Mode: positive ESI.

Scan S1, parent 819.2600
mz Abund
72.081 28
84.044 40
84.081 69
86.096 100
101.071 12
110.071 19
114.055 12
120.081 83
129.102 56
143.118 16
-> By mass alone: 143.118 C7H15N2O+, 129.102 C6H13N2O+, 120.081 C8H10N+, 114.055 C5H8NO2+, 110.071 C5H8N3+, 101.071 C4H9N2O+, 86.096 C5H12N+, 84.081 C5H10N+, 84.044 C4H6NO+, 72.081 C4H10N+. Elutes at 4.3 min.

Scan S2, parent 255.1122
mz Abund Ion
84.960 14
199.123 13 C13H15N2+ loss of C2O2
204.933 12
212.093 16
227.082 26 C13H11N2O2+ loss of C2H4
227.118 59 C14H15N2O+ loss of CO
232.928 29
240.089 28 C14H12N2O2+•
250.938 9
255.113 100 precursor
-> Likely formula C15H14N2O2 ([M+H]+, ion C15H15N2O2+). Elutes at 4.3 min.

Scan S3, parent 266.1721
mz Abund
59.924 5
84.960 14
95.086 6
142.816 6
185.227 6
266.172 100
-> Ion formula probably C13H25NNaO3+. This ion alone may not settle the call. Elutes at 4.3 min.

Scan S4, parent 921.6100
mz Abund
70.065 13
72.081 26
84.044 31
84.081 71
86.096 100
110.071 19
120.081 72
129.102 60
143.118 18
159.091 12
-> By mass alone: 159.091 C10H11N2+, 143.118 C7H15N2O+, 129.102 C6H13N2O+, 120.081 C8H10N+, 110.071 C5H8N3+, 86.096 C5H12N+, 84.081 C5H10N+, 84.044 C4H6NO+, 72.081 C4H10N+, 70.065 C4H8N+. Elutes at 4.3 min.

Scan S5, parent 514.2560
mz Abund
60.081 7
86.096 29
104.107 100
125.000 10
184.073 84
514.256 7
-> Formula candidates: C25H41NO8P+, score 0.86. The first would be C25H40NO8P as [M+H]+. If C25H41NO8P+: main product ions: 184.073 C5H15NO4P+, 125.000 C2H6O4P+, 104.107 C5H14NO+, 86.096 C5H12N+, 60.081 C3H10N+. Elutes at 4.3 min.

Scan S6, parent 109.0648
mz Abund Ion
53.039 11 C4H5+ loss of C3H4O
67.055 60 C5H7+ loss of C2H2O
77.999 10
79.054 52 C6H7+ loss of CH2O
81.034 12 C5H5O+ loss of C2H4
81.070 66 C6H9+ loss of CO
87.004 76
100.024 10
105.003 11
109.065 100 precursor
-> The ion is C7H9O+. Elutes at 4.3 min.
Candidates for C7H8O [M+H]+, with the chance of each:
  Benzyl alcohol, OCc1ccccc1: 7%
  2-propenylfuran, CC=Cc1ccco1: 4%
  something else: 89%

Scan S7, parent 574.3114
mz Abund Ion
62.060 7 C2H8NO+
86.096 27 C5H12N+
91.054 8 C7H7+
98.984 4
104.107 100 C5H14NO+
105.070 4
146.982 8 C2H5NaO4P+
184.073 15
391.246 19 C21H36NaO5+
515.238 31 C23H41NaO9P+ loss of C3H9N
-> Tentatively the lipid LPC 18:2;O2 (C26H50NO9P, [M+Na]+). Elutes at 4.4 min.

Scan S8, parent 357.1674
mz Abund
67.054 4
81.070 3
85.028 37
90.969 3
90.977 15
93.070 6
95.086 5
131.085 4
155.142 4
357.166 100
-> By mass alone: 95.086 C7H11+, 93.070 C7H9+, 85.028 C4H5O2+, 81.070 C6H9+, 67.054 C5H7+. Elutes at 4.4 min.

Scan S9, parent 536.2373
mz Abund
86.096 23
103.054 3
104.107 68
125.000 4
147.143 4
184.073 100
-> Formula candidates: C25H40NNaO8P+, score 0.77. The first would be C25H40NO8P as [M+Na]+. If C25H40NNaO8P+: peaks explained: 104.107 C5H14NO+, 86.096 C5H12N+. Elutes at 4.4 min.

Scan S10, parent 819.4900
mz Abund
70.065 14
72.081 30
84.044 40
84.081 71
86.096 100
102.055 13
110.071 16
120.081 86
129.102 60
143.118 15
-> By mass alone: 143.118 C7H15N2O+, 129.102 C6H13N2O+, 120.081 C8H10N+, 110.071 C5H8N3+, 102.055 C4H8NO2+, 86.096 C5H12N+, 84.081 C5H10N+, 84.044 C4H6NO+, 72.081 C4H10N+, 70.065 C4H8N+. Elutes at 4.4 min.

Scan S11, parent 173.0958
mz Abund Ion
67.054 88 C5H7+
91.054 17 C7H7+ loss of C5H6O
109.101 100
117.070 22 C9H9+ loss of C3H4O
122.019 21
131.085 35 C10H11+ loss of C2H2O
145.101 18 C11H13+ loss of CO
150.014 39
155.085 16 C12H11+ loss of H2O
173.096 98 precursor
-> The ion is C12H13O+. Elutes at 4.4 min.

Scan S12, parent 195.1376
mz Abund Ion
58.066 33
81.034 34 C5H5O+
81.070 48 C6H9+
93.070 41 C7H9+
113.964 37
135.044 100
135.117 34 C10H15+ loss of C2H4O2
136.047 31
151.112 28 C10H15O+ loss of C2H4O
195.138 33 precursor
-> The ion is C12H19O2+. Elutes at 4.4 min.

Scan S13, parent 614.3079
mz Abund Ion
60.081 7 C3H10N+
86.096 26 C5H12N+
104.107 99 C5H14NO+
125.000 8 C2H6O4P+
184.073 100 C5H15NO4P+
-> Ion formula probably C30H49NO10P+. Class: Glycerophospholipids. Elutes at 4.4 min.

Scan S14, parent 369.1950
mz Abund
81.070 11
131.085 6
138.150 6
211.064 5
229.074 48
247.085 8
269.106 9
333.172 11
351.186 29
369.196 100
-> Reads as metal adduct ion. Elutes at 4.4 min.

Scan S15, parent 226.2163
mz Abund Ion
55.929 6
69.070 9 C5H9+
83.086 6 C6H11+
86.060 6 C4H8NO+
87.903 6
95.049 8 C6H7O+
100.075 16 C5H10NO+
112.074 8
185.096 7
226.216 100 precursor
-> Ion formula probably C14H28NO+. Elutes at 4.4 min.

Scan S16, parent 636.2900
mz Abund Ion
86.096 20 C5H12N+
104.107 100 C5H14NO+
184.073 8
453.222 9 C18H39NaO9P+
577.214 12
-> Ion formula probably C30H48NNaO10P+. Class: Glycerophospholipids. This ion alone may not settle the call. Elutes at 4.4 min.

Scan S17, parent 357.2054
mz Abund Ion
79.054 19 C6H7+
79.873 19
91.054 20 C7H7+
109.065 20 C7H9O+
119.085 19 C9H11+
147.081 21 C10H11O+
157.102 24 C12H13+
183.114 19
339.197 26
357.206 100 precursor
-> Ion formula probably C22H29O4+. Elutes at 4.5 min.
Candidates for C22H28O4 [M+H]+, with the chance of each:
  C#CC1(OC(C)=O)CCC2C3CC(O)C4=CC(=O)CCC4C3CCC21C: 13%
  CC12CCC3C4CCC(=O)C=C4C4CC4C3C1CCC2(O)C=CC(=O)O: 6%
  C#CC1(OC(=O)CO)CCC2C3CCC4=CC(=O)CCC4C3CCC21C: 4%
  something else: 77%

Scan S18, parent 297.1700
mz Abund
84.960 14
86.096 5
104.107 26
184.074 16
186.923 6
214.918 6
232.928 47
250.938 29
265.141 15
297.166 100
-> By mass alone: 104.107 C5H14NO+, 86.096 C5H12N+. Elutes at 4.5 min.

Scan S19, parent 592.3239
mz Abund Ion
60.081 6 C3H10N+
86.096 34 C5H12N+
104.107 99 C5H14NO+
125.000 7 C2H6O4P+
184.073 100 C5H15NO4P+
185.076 4
240.099 4 C8H19NO5P+
383.803 5
409.256 6
467.842 4
-> [M+H]+ of C28H50NO10P; a weak lead is 2-(prostaglandin H2)-glycero-3-phosphocholine, CCCCCC(O)C=CC1C2CC(OO2)C1CC=CCCCC(=O)OC(CO)COP(=O)([O-])OCC[N+](C)(C)C or something close to it. Class: Fatty Acyls. Elutes at 4.5 min.
Candidates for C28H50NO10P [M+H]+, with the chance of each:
  2-(prostaglandin H2)-glycero-3-phosphocholine, CCCCCC(O)C=CC1C2CC(OO2)C1CC=CCCCC(=O)OC(CO)COP(=O)([O-])OCC[N+](C)(C)C: 16%
  2-(prostaglandin E2)-glycero-3-phosphocholine, CCCCCC(O)C=CC1C(O)CC(=O)C1CC=CCCCC(=O)OC(CO)COP(=O)([O-])OCC[N+](C)(C)C: 12%
  something else: 72%

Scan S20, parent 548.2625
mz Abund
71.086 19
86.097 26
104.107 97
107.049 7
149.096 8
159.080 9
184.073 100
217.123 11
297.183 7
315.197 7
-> Formula candidates: C32H38NO7+, score 0.48. By mass alone: 149.096 C10H13O+, 107.049 C7H7O+, 104.107 C5H14NO+, 86.097 C5H12N+, 71.086 C5H11+. Elutes at 4.5 min.

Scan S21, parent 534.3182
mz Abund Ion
86.096 21 C5H12N+
104.107 76 C5H14NO+
125.000 9 C2H6O4P+
184.073 100 C5H15NO4P+
-> Probably PC 18:2, C26H48NO8P, as [M+H]+. Elutes at 4.5 min.

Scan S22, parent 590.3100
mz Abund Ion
60.081 6 C3H10N+
86.096 23 C5H12N+
104.107 100 C5H14NO+
125.000 7 C2H6O4P+
184.073 98 C5H15NO4P+
590.312 6 precursor
-> Ion formula probably C28H49NO10P+. Elutes at 4.5 min.

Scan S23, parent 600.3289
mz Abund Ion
60.081 5 C3H10N+
86.096 22 C5H12N+
104.107 75 C5H14NO+
125.000 7 C2H6O4P+
184.073 100 C5H15NO4P+
-> Likely formula C30H50NO9P ([M+H]+, ion C30H51NO9P+). Class: Glycerophospholipids. Elutes at 4.5 min.

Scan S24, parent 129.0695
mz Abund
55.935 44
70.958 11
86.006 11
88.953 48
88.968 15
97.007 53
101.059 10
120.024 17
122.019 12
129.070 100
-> No annotation. Elutes at 4.5 min.

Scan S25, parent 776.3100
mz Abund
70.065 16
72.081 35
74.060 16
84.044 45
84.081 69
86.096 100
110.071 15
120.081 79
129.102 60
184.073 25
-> By mass alone: 129.102 C6H13N2O+, 120.081 C8H10N+, 110.071 C5H8N3+, 86.096 C5H12N+, 84.081 C5H10N+, 84.044 C4H6NO+, 74.060 C3H8NO+, 72.081 C4H10N+, 70.065 C4H8N+. Elutes at 4.5 min.

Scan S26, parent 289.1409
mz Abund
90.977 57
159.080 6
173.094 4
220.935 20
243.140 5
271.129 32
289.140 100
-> Ion formula probably C15H22NaO4+. This scan alone may not settle the call. Elutes at 4.6 min.

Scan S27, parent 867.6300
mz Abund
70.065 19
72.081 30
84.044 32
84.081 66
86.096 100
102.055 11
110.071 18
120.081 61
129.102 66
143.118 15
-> By mass alone: 143.118 C7H15N2O+, 129.102 C6H13N2O+, 120.081 C8H10N+, 110.071 C5H8N3+, 102.055 C4H8NO2+, 86.096 C5H12N+, 84.081 C5H10N+, 84.044 C4H6NO+, 72.081 C4H10N+, 70.065 C4H8N+. Elutes at 4.6 min.

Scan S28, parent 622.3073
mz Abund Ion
86.096 36 C5H12N+
104.107 100 C5H14NO+
130.106 4
146.982 7 C2H5NaO4P+
184.073 41
439.247 30
521.459 5
563.236 10 C27H41NaO9P+ loss of C3H9N
-> Tentatively the lipid PC 22:5;O (C30H50NO9P, [M+Na]+). Elutes at 4.6 min.

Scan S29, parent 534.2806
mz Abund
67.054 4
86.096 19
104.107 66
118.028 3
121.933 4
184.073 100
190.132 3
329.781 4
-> Formula candidates: C27H40N3O8+, score 0.13. By mass alone: 104.107 C5H14NO+, 86.096 C5H12N+. Elutes at 4.6 min.

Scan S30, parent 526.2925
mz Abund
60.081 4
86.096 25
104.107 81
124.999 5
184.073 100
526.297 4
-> Formula candidates: C27H45NO7P+, score 0.71. The first would be C27H44NO7P as [M+H]+. If C27H45NO7P+: fragments: 184.073 C5H15NO4P+, 124.999 C2H6O4P+, 104.107 C5H14NO+, 86.096 C5H12N+, 60.081 C3H10N+. Elutes at 4.6 min.

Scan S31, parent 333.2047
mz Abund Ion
55.018 18 C3H3O+
71.086 21 C5H11+
79.054 17 C6H7+
99.080 25 C6H11O+
105.070 30 C8H9+
131.086 16 C10H11+
217.122 16 C14H17O2+
290.327 17
315.193 61
333.205 100 precursor
-> Ion formula probably C20H29O4+. Elutes at 4.6 min.

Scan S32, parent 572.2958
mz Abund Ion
86.096 20 C5H12N+
104.107 100 C5H14NO+
146.982 9 C2H5NaO4P+
184.073 6
389.230 13
513.222 29 C23H39NaO9P+ loss of C3H9N
572.296 3 precursor
-> Ion formula probably C26H48NNaO9P+. Elutes at 4.6 min.

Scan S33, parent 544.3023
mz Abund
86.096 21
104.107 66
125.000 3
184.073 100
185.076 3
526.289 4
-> By mass alone: 104.107 C5H14NO+, 86.096 C5H12N+. Elutes at 4.6 min.

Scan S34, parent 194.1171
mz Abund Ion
58.066 15 C3H8N+
71.952 4
95.049 2
107.049 3 C7H7O+ loss of C4H9NO
112.979 2
133.101 2
135.044 62 C8H7O2+ loss of C3H9N
136.047 3
194.117 100 precursor
-> Tentatively (4-carboxyphenyl)methyl-trimethylazanium, C[N+](C)(C)Cc1ccc(C(=O)O)cc1 (C11H16NO2, [M]+). Elutes at 4.6 min.
Candidates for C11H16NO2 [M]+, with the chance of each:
  (4-carboxyphenyl)methyl-trimethylazanium, C[N+](C)(C)Cc1ccc(C(=O)O)cc1: 56%
  (3-carboxyphenyl)methyl-trimethylazanium, C[N+](C)(C)Cc1cccc(C(=O)O)c1: 6%
  something else: 38%

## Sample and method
Species: Mus musculus
Acquired on: Q Exactive
Preparation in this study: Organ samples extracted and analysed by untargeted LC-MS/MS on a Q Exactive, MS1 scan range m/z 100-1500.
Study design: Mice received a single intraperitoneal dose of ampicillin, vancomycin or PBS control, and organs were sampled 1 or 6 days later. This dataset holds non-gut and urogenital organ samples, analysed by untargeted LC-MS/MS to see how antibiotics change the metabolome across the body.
Sex: female
Material: heart
Project: ABX 3D Mouse Plates 22-28
